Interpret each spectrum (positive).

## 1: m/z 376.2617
147.045:35[C9H7O2+] 208.145:55[C11H18N3O+ (C10H16O2 lost)] 209.129:225[C11H17N2O2+ (C10H17NO lost)] 218.130:91[C12H16N3O+ (C9H18O2 lost)] 275.177:141[C16H23N2O2+ (*c1cc(NC(=O)C(C)(C)C)cc(NC(=O)C(C)(C)C)c1)] 292.203:367[C16H26N3O2+ (*Nc1cc(NC(=O)C(C)(C)C)cc(NC(=O)C(C)(C)C)c1)] 293.188:169 302.187:361[C17H24N3O2+ (C4H10O lost)] 303.192:68 376.261:999[C21H34N3O3+ precursor]
Call: [M+H]+ of C21H33N3O3, probably CC(C)(C)C(=O)Nc1cc(NC(=O)C(C)(C)C)cc(NC(=O)C(C)(C)C)c1. Class: Benzene and substituted derivatives. Confidence 0.70. tR 5.6 min.
Possible structures for C21H33N3O3 [M+H]+ (probability): CC(C)(C)C(=O)Nc1cc(NC(=O)C(C)(C)C)cc(NC(=O)C(C)(C)C)c1, p=70%; not listed, p=30%

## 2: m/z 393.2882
209.128:90[C11H17N2O2+ (C10H20N2O lost)] 218.129:49[C12H16N3O+ (C9H21NO2 lost)] 275.177:35 292.207:95 293.190:70 302.188:150 303.187:33 376.261:999[C21H34N3O3+ (NH3 lost)] 377.262:143 378.267:31
Call: [M+NH4]+ of C21H33N3O3; best candidate, uncertain: CC(C)(C)C(=O)Nc1cc(NC(=O)C(C)(C)C)cc(NC(=O)C(C)(C)C)c1. Class: Benzene and substituted derivatives. Confidence 0.67. tR 5.6 min.
Possible structures for C21H33N3O3 [M+NH4]+ (probability): CC(C)(C)C(=O)Nc1cc(NC(=O)C(C)(C)C)cc(NC(=O)C(C)(C)C)c1, p=67%; N-[3,5-bis(2-methylbutanoylamino)phenyl]-2-methylbutanamide, CCC(C)C(=O)Nc1cc(NC(=O)C(C)CC)cc(NC(=O)C(C)CC)c1, p=5%; not listed, p=28%

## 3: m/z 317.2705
81.071:184[C6H9+] 83.086:184[C6H11+] 95.087:265[C7H11+] 97.101:175[C7H13+] 105.034:706 109.102:200[C8H13+] 121.103:157[C9H13+ (C9H24O4 lost)] 133.100:160[C10H13+ (C8H24O4 lost)] 147.117:227[C11H15+ (C7H22O4 lost)] 149.059:999
Call: Composition C18H37O4+; not identified further. Class: Fatty Acyls. Confidence 0.98. tR 5.6 min.

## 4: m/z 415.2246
130.065:160[C9H8N+] 132.083:106[C9H10N+] 144.082:289[C10H10N+] 146.060:610[C9H8NO+] 159.093:517[C10H11N2+] 188.070:999[C11H10NO2+] 189.074:114 193.122:91[C12H17O2+] 351.206:110[C22H27N2O2+ (CH2O2 + H2O lost)] 413.286:91
Call: C23H31N2O5+; most likely C23H30N2O5 as [M+H]+. No structure assigned. Class: Carboxylic acids and derivatives. This scan alone may not settle the call. Confidence 0.91. tR 5.7 min.

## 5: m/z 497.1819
123.042:95[C5H8NaO2+] 129.051:80[C4H10NaO3+] 193.086:51 233.080:247 261.113:88 277.071:238 375.144:48 381.096:194[C19H18NaO7+ (C6H12O2 lost)] 382.096:39 497.180:999[C25H30NaO9+ precursor]
Call: C25H30NaO9+; most likely C25H30O9 as [M+Na]+. No structure assigned. Class: Benzene and substituted derivatives. Confidence 0.84. tR 5.7 min.

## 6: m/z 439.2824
86.098:475[C5H12N+] 116.072:999[C5H10NO2+] 117.074:150 123.041:76[C2H7N2O4+] 133.102:88[C10H13+] 147.118:105[C11H15+] 157.019:117 171.033:90 193.122:138[C12H17O2+] 296.220:102[C17H30NO3+ (C6H9NO3 lost)]
Call: Tentative composition C23H39N2O6+. Confidence 0.86. tR 5.7 min.
Possible structures for C23H38N2O6 [M+H]+ (probability): CCC(C)C(NC(=O)CC1CCC(=O)C1CCCCCO)C(=O)N1CCCC1C(=O)O (in silico), p=17%; not listed, p=83%

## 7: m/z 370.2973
85.030:999[C4H5O2+] 86.034:53 121.103:71[C9H13+] 135.117:87[C10H15+] 144.103:148[C7H14NO2+] 191.181:50[C14H23+ (C7H17NO4 lost)] 209.191:54[C14H25O+ (C7H15NO3 lost)] 268.264:80[C17H34NO+ (C4H6O3 lost)] 311.221:115[C18H31O4+ (C3H9N lost)] 370.297:383[C21H40NO4+ precursor]
Call: Tentative composition C21H40NO4+. This scan alone may not settle the call. Confidence 0.70. tR 5.8 min.

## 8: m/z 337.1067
105.034:745[C7H5O+ benzoyl] 106.038:136 149.060:394[C9H9O2+ (*CCOC(=O)c1ccccc1)] 150.063:117 160.992:164 179.002:176 197.013:203 215.024:260 216.026:68 337.106:999[C18H18NaO5+ precursor]
Call: [M+Na]+ of C18H18O5, probably Diethylene glycol dibenzoate, O=C(OCCOCCOC(=O)c1ccccc1)c1ccccc1. Class: Benzene and substituted derivatives. Confidence 0.88. tR 6.0 min.
Possible structures for C18H18O5 [M+Na]+ (probability): Diethylene glycol dibenzoate, O=C(OCCOCCOC(=O)c1ccccc1)c1ccccc1, p=88%; not listed, p=12%

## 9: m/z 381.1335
105.034:102[C7H5O+ benzoyl] 149.060:167[C9H9O2+ (*CCOC(=O)c1ccccc1)] 150.064:30 165.092:23[C10H13O2+] 193.123:12[C12H17O2+ (C8H5NaO4 lost)] 197.013:27 215.023:20 381.133:999[C20H22NaO6+ precursor]
Call: [M+Na]+ of C20H22O6, probably Triethylene glycol dibenzoate, O=C(OCCOCCOCCOC(=O)c1ccccc1)c1ccccc1. Class: Benzene and substituted derivatives. Confidence 0.81. tR 6.0 min.
Possible structures for C20H22O6 [M+Na]+ (probability): Triethylene glycol dibenzoate, O=C(OCCOCCOCCOC(=O)c1ccccc1)c1ccccc1, p=81%; not listed, p=19%

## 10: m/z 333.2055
105.034:379[C7H5O+] 121.031:27 149.060:999[C9H9O2+ (C9H21NaO2 lost)] 150.065:119 160.992:30 165.054:49 175.031:30 179.002:28 195.036:27 197.016:35
Call: C18H30NaO4+; most likely C18H30O4 as [M+Na]+. No structure assigned. This ion alone may not settle the call. Confidence 0.81. tR 6.2 min.

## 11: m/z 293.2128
91.056:46[C7H7+] 105.033:40[C7H5O+ (C11H24O2 lost)] 107.049:44[C7H7O+ (C11H22O2 lost)] 109.101:38[C8H13+ (C10H16O3 lost)] 121.066:108[C8H9O+ (C10H20O2 lost)] 151.112:175[C10H15O+ (C8H14O2 lost)] 165.129:51[C11H17O+ (C7H12O2 lost)] 177.127:43[C12H17O+ (C6H12O2 lost)] 249.186:79[C16H25O2+ (C2H4O lost)] 293.213:999[C18H29O3+ precursor]
Call: Tentative composition C18H29O3+. This scan alone may not settle the call. Confidence 0.88. tR 6.2 min.

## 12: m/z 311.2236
79.054:45[C6H7+] 81.071:44[C6H9+] 105.034:278[C7H5O+] 107.086:37 121.066:32 135.082:39 149.061:396[C9H9O2+ (C9H22O2 lost)] 275.204:74[C18H27O2+ (2 H2O lost)] 293.213:999[C18H29O3+ (H2O lost)] 294.216:108
Call: Tentative composition C18H31O4+. This ion alone may not settle the call. Confidence 0.52. tR 6.3 min.

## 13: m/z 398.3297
85.029:999[C4H5O2+] 105.034:108[C7H5O+] 131.003:78 144.103:212[C7H14NO2+] 149.060:113[C9H9O2+] 163.077:75[C10H11O2+] 215.025:94 267.058:91 339.255:180[C20H35O4+ (C3H9N lost)] 398.328:802[C23H44NO4+ precursor]
Call: Tentative composition C23H44NO4+. Class: Fatty Acyls. Confidence 0.87. tR 6.3 min.

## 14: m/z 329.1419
105.035:355[C7H5O+] 119.050:456[C8H7O+] 120.055:54 123.041:46 123.082:45[C8H11O+] 149.060:999[C9H9O2+ (C10H12O3 lost)] 150.062:59 163.076:805[C10H11O2+ (C9H10O3 lost)] 164.080:55 197.012:44
Call: [M+H]+ of C19H20O5; best candidate, uncertain: 2-(2-benzoyloxyethoxy)ethyl 4-methylbenzoate, Cc1ccc(C(=O)OCCOCCOC(=O)c2ccccc2)cc1. Class: Benzene and substituted derivatives. Confidence 0.61. tR 6.3 min.
Possible structures for C19H20O5 [M+H]+ (probability): 2-(2-benzoyloxyethoxy)ethyl 4-methylbenzoate, Cc1ccc(C(=O)OCCOCCOC(=O)c2ccccc2)cc1, p=61%; not listed, p=39%

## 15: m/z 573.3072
98.984:47[H4O4P+] 123.042:66 149.063:46 155.011:188[C3H8O5P+] 163.076:51[C10H11O2+] 173.023:53 297.206:52[C17H29O4+] 313.276:999[C19H37O3+] 314.278:270 337.108:101
Call: Probably LPI 16:0, C25H49O12P, as [M+H]+. Confidence 0.85. tR 6.4 min.

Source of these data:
Sample origin: Homo sapiens
MS platform: maXis
Study design: Preterm infants born to mothers with or without a history of asthma were followed in the NICU. Stool (FS) and breast milk feed (BMS) samples were profiled by untargeted LC-MS/MS to compare metabolomes between maternal asthma and control groups over the first weeks of life.
Clinical group: preterm infant
Method: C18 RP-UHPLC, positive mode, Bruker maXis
Material: milk feed
Study: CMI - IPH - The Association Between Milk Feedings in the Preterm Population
